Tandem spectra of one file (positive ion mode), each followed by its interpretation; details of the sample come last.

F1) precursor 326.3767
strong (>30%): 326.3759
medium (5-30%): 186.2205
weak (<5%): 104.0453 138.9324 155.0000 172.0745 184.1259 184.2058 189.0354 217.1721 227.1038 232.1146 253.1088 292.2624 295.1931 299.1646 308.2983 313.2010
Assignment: Tentatively Didecyl-dimethylammonium, CCCCCCCCCC[N+](C)(C)CCCCCCCCCC or a related isomer (C22H48N, [M]+). Likely class: Organonitrogen compounds. It comes off at 10.4 min.
Fragment ions: 184.2058: C12H26N+ | 186.2205: C12H28N+ | 326.3759: C22H48N+ precursor
Ranked candidates for C22H48N [M]+: 58% Didecyl-dimethylammonium, CCCCCCCCCC[N+](C)(C)CCCCCCCCCC | 42% none of these

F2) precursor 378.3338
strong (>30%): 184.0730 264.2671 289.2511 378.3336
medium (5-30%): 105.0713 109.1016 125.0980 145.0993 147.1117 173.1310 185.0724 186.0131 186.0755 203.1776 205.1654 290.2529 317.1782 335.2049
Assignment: Fragments with one fitting formula: 173.1310 C13H17+, 147.1117 C6H15N2O2+. Formula: undetermined. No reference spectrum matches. It comes off at 10.5 min.

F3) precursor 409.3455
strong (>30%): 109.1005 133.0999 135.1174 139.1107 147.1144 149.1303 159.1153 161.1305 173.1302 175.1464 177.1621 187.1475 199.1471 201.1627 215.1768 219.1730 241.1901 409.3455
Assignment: Ion formula C29H45O+; adduct and structure open. It comes off at 10.7 min.

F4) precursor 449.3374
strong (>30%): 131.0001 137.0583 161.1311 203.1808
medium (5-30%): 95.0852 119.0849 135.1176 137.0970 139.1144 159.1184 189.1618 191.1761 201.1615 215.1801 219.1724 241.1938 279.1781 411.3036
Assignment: Ion formula C29H46NaO2+; adduct and structure open. Another ion of the same compound would help confirm this. It comes off at 10.7 min.

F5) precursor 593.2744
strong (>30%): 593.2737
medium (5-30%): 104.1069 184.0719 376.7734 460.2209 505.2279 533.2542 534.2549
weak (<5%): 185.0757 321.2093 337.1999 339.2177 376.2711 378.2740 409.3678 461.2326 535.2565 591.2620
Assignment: Mass differences fit C2H4O2 to 533.2542, C5H8O4 to 461.2326. Fragments with one fitting formula: 104.1069 C5H14NO+. Possible markers: 104.1069 (choline). Formula: undetermined. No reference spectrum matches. It comes off at 10.7 min.

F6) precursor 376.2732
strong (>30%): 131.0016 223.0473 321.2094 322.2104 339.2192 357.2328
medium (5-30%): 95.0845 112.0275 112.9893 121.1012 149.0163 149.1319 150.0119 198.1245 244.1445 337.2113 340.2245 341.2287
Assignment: Fragments with one fitting formula: 149.1319 C11H17+, 121.1012 C9H13+, 95.0845 C7H11+. Formula: undetermined. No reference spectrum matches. It comes off at 10.8 min.

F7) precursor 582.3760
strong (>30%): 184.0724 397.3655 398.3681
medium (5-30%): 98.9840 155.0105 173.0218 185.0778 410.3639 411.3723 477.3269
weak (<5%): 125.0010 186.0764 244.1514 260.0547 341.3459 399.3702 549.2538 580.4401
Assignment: Probably LPS 22:0, C28H56NO9P, as [M+H]+. A better scan would help confirm this. It comes off at 10.8 min.
Fragment ions: 98.9840: H4O4P+ | 155.0105: C3H8O5P+ | 397.3655: C25H49O3+

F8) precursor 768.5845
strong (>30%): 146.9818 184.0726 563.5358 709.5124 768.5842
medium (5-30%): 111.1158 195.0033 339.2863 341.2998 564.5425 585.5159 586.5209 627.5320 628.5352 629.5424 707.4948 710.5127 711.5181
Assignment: Mass differences fit C3H9N to 709.5124. Fragments with one fitting formula: 111.1158 C8H15+. Formula: undetermined. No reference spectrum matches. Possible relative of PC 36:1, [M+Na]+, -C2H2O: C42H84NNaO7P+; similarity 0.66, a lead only. It comes off at 10.9 min.

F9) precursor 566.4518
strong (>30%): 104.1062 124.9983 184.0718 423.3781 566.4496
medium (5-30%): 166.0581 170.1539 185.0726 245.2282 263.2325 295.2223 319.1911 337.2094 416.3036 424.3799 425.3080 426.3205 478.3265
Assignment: A weak lead: PC O-22:0, C30H64NO6P, [M+H]+. It comes off at 11.1 min.

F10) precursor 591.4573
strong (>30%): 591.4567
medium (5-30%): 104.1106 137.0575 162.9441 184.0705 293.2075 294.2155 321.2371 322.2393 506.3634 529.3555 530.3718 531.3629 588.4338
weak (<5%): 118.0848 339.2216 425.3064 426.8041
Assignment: Fragments with one fitting formula: 118.0848 C5H12NO2+. Formula: undetermined. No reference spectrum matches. It comes off at 11.2 min.

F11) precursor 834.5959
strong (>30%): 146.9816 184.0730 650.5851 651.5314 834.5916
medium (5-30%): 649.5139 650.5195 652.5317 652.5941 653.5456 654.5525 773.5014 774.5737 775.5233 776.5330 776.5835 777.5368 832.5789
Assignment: Probably PC 40:6, C48H84NO8P, as [M+H]+. A better scan would help confirm this. It comes off at 11.2 min.
Fragment ions: 654.5525: C39H77NO4P+ | 774.5737: C46H81NO6P+ (C2H4O2 lost) | 775.5233: C45H76O8P+ (C3H9N lost) | 777.5368: C45H78O8P+ (C3H7N lost) | 834.5916: C48H85NO8P+ precursor

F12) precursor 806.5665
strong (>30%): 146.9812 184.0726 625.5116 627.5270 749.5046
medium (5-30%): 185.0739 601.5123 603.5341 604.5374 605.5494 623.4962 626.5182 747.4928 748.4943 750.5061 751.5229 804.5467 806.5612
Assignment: A weak lead: PC 38:6, C46H80NO8P, [M+H]+. It comes off at 11.3 min.
Fragment ions: 603.5341: C39H71O4+ | 605.5494: C39H73O4+ | 623.4962: C34H72O7P+ | 747.4928: C43H72O8P+ (C3H9N lost) | 749.5046: C43H74O8P+ (C3H7N lost) | 751.5229: C43H76O8P+ (C3H5N lost) | 806.5612: C46H81NO8P+ precursor

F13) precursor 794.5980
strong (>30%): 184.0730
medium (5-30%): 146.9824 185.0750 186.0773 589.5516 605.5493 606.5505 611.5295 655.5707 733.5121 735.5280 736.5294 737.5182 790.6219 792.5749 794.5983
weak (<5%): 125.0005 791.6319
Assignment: Formula: undetermined. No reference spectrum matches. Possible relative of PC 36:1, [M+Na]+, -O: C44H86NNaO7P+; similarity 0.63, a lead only. It comes off at 11.3 min.

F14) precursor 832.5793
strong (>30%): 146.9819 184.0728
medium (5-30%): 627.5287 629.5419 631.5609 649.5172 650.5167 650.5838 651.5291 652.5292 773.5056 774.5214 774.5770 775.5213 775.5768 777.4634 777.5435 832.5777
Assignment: A weak lead: PC 40:7, C48H82NO8P, [M+H]+. It comes off at 11.6 min.
Fragment ions: 627.5287: C41H71O4+ | 631.5609: C41H75O4+ | 652.5292: C42H70NO4+ | 773.5056: C45H74O8P+ (C3H9N lost) | 774.5770: C46H81NO6P+ (C2H2O2 lost) | 775.5213: C45H76O8P+ (C3H7N lost)

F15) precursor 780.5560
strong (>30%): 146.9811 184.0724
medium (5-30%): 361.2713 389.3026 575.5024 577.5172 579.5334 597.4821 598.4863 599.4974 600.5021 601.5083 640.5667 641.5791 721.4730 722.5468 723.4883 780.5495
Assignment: A weak lead: PC 36:5, C44H78NO8P, [M+H]+. A better scan would help confirm this. It comes off at 11.6 min.
Fragment ions: 361.2713: C23H37O3+ | 389.3026: C25H41O3+ | 575.5024: C37H67O4+ | 577.5172: C37H69O4+ | 579.5334: C37H71O4+ | 599.4974: C39H67O4+ | 640.5667: C42H74NO3+ | 722.5468: C42H77NO6P+ (C2H2O2 lost)

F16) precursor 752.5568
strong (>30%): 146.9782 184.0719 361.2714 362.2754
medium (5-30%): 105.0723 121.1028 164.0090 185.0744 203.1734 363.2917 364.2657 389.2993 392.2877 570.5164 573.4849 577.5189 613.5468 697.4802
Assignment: Tentative composition C43H79NO7P+. It comes off at 11.7 min.
Fragment ions: 164.0090: C4H7NO4P+ | 361.2714: C23H37O3+ | 363.2917: C26H37N+• | 573.4849: C37H65O4+

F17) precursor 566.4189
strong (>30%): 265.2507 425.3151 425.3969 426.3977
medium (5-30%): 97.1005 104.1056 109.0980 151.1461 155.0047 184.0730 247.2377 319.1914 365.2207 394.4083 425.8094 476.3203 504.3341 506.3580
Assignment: Tentative composition C29H61NO7P+. A better scan would help confirm this. It comes off at 11.7 min.

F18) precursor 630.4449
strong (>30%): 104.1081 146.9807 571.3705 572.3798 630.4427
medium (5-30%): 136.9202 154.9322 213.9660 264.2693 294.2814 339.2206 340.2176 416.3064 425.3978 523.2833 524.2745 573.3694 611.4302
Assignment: Probably LPC 24:0, C32H66NO7P, as [M+Na]+. It comes off at 11.7 min.
Fragment ions: 146.9807: C2H5NaO4P+ | 425.3978: C27H53O3+ | 571.3705: C29H57NaO7P+ (C3H9N lost) | 630.4427: C32H66NNaO7P+ precursor

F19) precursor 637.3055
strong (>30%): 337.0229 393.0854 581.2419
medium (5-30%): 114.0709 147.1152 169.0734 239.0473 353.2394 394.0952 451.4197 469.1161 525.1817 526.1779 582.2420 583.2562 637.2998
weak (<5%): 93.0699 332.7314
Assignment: Tentative composition C33H51O8P2+. It comes off at 11.7 min.
Fragment ions: 93.0699: C7H9+ | 393.0854: C15H23O8P2+ | 469.1161: C21H27O8P2+ | 581.2419: C29H43O8P2+ (C4H8 lost) | 583.2562: C29H45O8P2+ (C4H6 lost) | 637.2998: C33H51O8P2+ precursor
Ranked candidates for C33H50O8P2 [M+H]+: 47% CC(C)(C)c1ccc(OP2(=O)OCC3(CO2)COP(=O)(Oc2ccc(C(C)(C)C)cc2C(C)(C)C)OC3)c(C(C)(C)C)c1 | 53% none of these

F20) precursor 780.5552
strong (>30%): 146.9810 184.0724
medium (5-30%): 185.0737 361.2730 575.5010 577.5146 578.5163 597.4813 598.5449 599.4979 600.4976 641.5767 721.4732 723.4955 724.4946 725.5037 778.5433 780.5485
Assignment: Probably PC 36:5, C44H78NO8P, as [M+H]+. A better scan would help confirm this. It comes off at 11.8 min.
Fragment ions: 361.2730: C23H37O3+ | 575.5010: C37H67O4+ | 577.5146: C37H69O4+ | 597.4813: C32H70O7P+ | 599.4979: C39H67O4+ | 600.4976: C38H66NO4+ | 721.4732: C41H70O8P+ (C3H9N lost)

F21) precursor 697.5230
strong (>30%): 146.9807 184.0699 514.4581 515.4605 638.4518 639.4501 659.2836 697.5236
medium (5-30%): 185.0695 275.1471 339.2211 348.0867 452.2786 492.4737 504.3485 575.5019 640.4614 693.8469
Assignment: Ion C37H75N2NaO6P+, likely [M+Na]+ of C37H75N2O6P; structure open. It comes off at 11.9 min.
Fragment ions: 146.9807: C2H5NaO4P+ | 638.4518: C34H66NNaO6P+ (C3H9N lost) | 640.4614: C34H68NNaO6P+ (C3H7N lost) | 697.5236: C37H75N2NaO6P+ precursor

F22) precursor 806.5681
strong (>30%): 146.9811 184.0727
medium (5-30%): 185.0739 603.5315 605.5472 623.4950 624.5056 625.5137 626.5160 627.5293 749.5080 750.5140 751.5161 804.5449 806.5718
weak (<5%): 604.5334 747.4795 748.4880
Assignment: A weak lead: PC 38:6, C46H80NO8P, [M+H]+. It comes off at 11.9 min.
Fragment ions: 603.5315: C39H71O4+ | 605.5472: C39H73O4+ | 627.5293: C41H71O4+ | 748.4880: C42H71NO8P+ (C4H10 lost) | 749.5080: C43H74O8P+ (C3H7N lost) | 750.5140: C43H75O8P+• | 806.5718: C46H81NO8P+ precursor

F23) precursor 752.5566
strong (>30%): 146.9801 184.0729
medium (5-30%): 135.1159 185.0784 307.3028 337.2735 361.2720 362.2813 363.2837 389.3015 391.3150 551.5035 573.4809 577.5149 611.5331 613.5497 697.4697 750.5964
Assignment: Tentative composition C43H79NO7P+. It comes off at 11.9 min.
Fragment ions: 135.1159: C10H15+ | 337.2735: C21H37O3+ | 361.2720: C23H37O3+ | 389.3015: C25H41O3+ | 577.5149: C37H69O4+ | 613.5497: C41H73O3+

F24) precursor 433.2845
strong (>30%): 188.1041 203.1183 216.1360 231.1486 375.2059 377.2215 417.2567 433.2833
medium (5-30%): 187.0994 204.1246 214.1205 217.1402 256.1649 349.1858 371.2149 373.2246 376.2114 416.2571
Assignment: Ion formula C28H37N2O2+; adduct and structure open. It comes off at 12.0 min.

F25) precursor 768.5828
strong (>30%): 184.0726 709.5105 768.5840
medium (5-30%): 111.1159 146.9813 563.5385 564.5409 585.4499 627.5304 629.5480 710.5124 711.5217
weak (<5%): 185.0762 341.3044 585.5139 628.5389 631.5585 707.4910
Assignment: Tentative composition C42H84NNaO7P+. A better scan would help confirm this. It comes off at 12.1 min.
Fragment ions: 111.1159: C8H15+ | 146.9813: C2H5NaO4P+ | 563.5385: C37H71O3+ | 709.5105: C39H75NaO7P+ (C3H9N lost) | 768.5840: C42H84NNaO7P+ precursor

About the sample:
Species: Mus musculus
MS platform: maXis
Preparation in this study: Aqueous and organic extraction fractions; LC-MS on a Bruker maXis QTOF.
Extract: aqueous
Dataset: Mouse dataset
Accession: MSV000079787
